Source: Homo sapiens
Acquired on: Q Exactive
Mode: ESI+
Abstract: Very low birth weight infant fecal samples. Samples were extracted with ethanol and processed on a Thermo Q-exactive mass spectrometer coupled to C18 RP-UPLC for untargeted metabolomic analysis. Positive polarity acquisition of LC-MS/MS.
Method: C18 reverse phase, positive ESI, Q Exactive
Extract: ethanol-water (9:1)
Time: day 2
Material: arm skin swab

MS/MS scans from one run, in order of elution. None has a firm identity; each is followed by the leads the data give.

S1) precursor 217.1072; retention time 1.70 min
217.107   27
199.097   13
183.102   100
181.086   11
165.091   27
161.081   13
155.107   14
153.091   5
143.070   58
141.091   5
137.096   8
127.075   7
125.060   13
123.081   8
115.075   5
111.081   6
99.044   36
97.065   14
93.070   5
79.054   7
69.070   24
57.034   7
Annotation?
Ion C10H17O5+, likely [M+H]+ of C10H16O5; structure open. Confidence 0.82.
Peaks:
217.107 C10H17O5+ precursor
199.097 C10H15O4+ loss of H2O
181.086 C10H13O3+ loss of 2 H2O
161.081 C7H13O4+ loss of C3H4O
155.107 C9H15O2+ loss of CH2O3
153.091 C9H13O2+ loss of CH2O2 + H2O
143.070 C7H11O3+ loss of C3H6O2
141.091 C8H13O2+ loss of C2H4O3
137.096 C9H13O+ loss of CH4O4
127.075 C7H11O2+ loss of C3H6O3
125.060 C7H9O2+ loss of C3H8O3
123.081 C8H11O+ loss of C2H6O4
115.075 C6H11O2+
111.081 C7H11O+
99.044 C5H7O2+
97.065 C6H9O+
93.070 C7H9+
79.054 C6H7+
69.070 C5H9+
57.034 C3H5O+

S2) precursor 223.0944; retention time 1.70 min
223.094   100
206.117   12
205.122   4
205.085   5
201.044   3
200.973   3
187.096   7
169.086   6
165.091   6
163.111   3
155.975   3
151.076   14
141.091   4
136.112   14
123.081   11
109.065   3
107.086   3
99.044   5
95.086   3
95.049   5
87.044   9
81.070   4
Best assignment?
Ion C10H16NaO4+, likely [M+Na]+ of C10H16O4; structure open. A better scan would help confirm this. Confidence 0.87.
Peaks:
223.094 C10H16NaO4+ precursor
205.085 C10H14NaO3+ loss of H2O
187.096 C9H15O4+ loss of CHNa
169.086 C9H13O3+ loss of CH3NaO
165.091 C10H13O2+ loss of H3NaO2
151.076 C9H11O2+ loss of CH5NaO2
141.091 C8H13O2+ loss of C2H3NaO2
123.081 C8H11O+
109.065 C7H9O+
107.086 C8H11+
99.044 C5H7O2+
95.086 C7H11+
95.049 C6H7O+
87.044 C4H7O2+
81.070 C6H9+

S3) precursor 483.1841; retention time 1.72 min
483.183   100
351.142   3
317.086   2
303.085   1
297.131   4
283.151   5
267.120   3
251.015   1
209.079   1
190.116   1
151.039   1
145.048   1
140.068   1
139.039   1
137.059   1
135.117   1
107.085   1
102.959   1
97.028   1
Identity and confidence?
Losses from the precursor: C5H8O4 to 351.142. Low-mass fragments fit 139.039 C7H7O3+, 135.117 C10H15+, 107.085 C8H11+.

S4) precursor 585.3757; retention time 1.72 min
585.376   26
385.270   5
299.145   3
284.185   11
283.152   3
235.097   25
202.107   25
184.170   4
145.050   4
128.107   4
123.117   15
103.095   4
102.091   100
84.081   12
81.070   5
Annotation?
Tentative composition C30H53N2O9+. A better scan would help confirm this. Confidence 0.73.
Possible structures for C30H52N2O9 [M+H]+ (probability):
CC1(C)CC(O)CC(C)(C)N1CCOC(=O)CCC(=O)OC1CC(C)(C)N(CCOC(=O)CCC(=O)O)C(C)(C)C1 (in silico) 0.10
other 0.90
Peaks:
585.376 C30H53N2O9+ precursor
385.270 C20H37N2O5+
284.185 C15H26NO4+
235.097 C13H15O4+
202.107 C9H16NO4+
128.107 C7H14NO+
123.117 C9H15+
102.091 C5H12NO+
84.081 C5H10N+
81.070 C6H9+

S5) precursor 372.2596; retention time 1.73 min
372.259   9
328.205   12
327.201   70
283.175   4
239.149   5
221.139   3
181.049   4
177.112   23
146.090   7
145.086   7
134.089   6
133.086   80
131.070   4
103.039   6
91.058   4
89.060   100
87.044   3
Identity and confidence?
Ion C16H38NO8+, likely [M+NH4]+ of C16H34O8; structure open. Confidence 0.87.
Possible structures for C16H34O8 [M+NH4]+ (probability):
CCOCCOCCOCCOCCOCCOCCOCCO 0.30
CCC(O)COCCOCCOCCOCCOCCOCCO 0.05
other 0.65
Peaks:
372.259 C16H38NO8+ precursor
327.201 C14H31O8+ loss of C2H7N
283.175 C12H27O7+ loss of C4H11NO
239.149 C10H23O6+
177.112 C8H17O4+
145.086 C7H13O3+
133.086 C6H13O3+
131.070 C6H11O3+
103.039 C4H7O3+
89.060 C4H9O2+

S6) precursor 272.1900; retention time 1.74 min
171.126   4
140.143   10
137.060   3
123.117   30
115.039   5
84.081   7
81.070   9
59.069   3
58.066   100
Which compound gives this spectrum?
Low-mass fragments fit 140.143 C9H18N+, 123.117 C9H15+, 84.081 C5H10N+, 81.070 C6H9+, 58.066 C3H8N+.

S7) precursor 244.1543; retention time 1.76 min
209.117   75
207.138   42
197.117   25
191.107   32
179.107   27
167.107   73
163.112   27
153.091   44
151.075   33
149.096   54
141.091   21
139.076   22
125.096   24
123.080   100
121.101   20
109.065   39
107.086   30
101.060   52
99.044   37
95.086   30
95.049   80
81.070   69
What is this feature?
Ion C12H22NO4+, likely [M+NH4]+ of C12H18O4; structure open. Confidence 0.86.
Peaks:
209.117 C12H17O3+ loss of H2O + NH3
197.117 C11H17O3+ loss of CH5NO
191.107 C12H15O2+ loss of 2 H2O + NH3
179.107 C11H15O2+ loss of CH7NO2
167.107 C10H15O2+ loss of C2H7NO2
163.112 C11H15O+ loss of CH7NO3
153.091 C9H13O2+ loss of C3H9NO2
151.075 C9H11O2+ loss of C3H11NO2
149.096 C10H13O+ loss of C2H9NO3
141.091 C8H13O2+
139.076 C8H11O2+
125.096 C8H13O+
123.080 C8H11O+
121.101 C9H13+
109.065 C7H9O+
107.086 C8H11+
101.060 C5H9O2+
99.044 C5H7O2+
95.086 C7H11+
95.049 C6H7O+
81.070 C6H9+

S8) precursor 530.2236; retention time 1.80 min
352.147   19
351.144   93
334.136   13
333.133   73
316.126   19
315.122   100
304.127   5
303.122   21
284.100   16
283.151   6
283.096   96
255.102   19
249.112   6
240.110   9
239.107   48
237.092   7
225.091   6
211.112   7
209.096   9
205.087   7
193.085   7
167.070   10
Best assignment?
Tentative composition C24H36NO12+. Confidence 0.59.
Peaks:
351.144 C18H23O7+
333.133 C18H21O6+
303.122 C17H19O5+
283.096 C17H15O4+
255.102 C16H15O3+
249.112 C14H17O4+
239.107 C16H15O2+
237.092 C16H13O2+
225.091 C15H13O2+
211.112 C15H15O+
209.096 C15H13O+
205.087 C12H13O3+
193.085 C11H13O3+
167.070 C9H11O3+
